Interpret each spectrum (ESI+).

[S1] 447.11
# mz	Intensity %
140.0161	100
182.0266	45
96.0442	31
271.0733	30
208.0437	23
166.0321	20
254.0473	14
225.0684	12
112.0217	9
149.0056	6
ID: Low-mass fragments fit 96.0442 C5H6NO+. It comes off at 731 s.

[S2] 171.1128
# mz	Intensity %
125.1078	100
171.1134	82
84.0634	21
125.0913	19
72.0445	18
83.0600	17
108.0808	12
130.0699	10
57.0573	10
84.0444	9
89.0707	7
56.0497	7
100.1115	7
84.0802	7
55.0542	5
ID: Low-mass fragments fit 125.1078 C7H13N2+, 108.0808 C7H10N+, 89.0707 C3H9N2O+, 84.0444 C4H6NO+, 83.0600 C4H7N2+, 72.0445 C3H6NO+, 56.0497 C3H6N+, 55.0542 C4H7+. It comes off at 728 s.

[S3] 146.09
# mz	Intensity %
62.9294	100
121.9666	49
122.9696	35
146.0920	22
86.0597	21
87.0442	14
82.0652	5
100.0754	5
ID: No confident match or formula. It comes off at 731 s.

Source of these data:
Organism: Homo sapiens
Acquired on: Q Exactive
Preparation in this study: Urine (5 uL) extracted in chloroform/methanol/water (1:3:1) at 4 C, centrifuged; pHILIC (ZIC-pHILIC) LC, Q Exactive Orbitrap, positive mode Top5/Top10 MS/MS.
Material: urine
Smoking: ExSmoker
Extract: chloroform/methanol/water (1:3:1)
Method: pHILIC, Q Exactive, positive mode MS/MS
Clinical group: resistant hypertension patients
Dataset: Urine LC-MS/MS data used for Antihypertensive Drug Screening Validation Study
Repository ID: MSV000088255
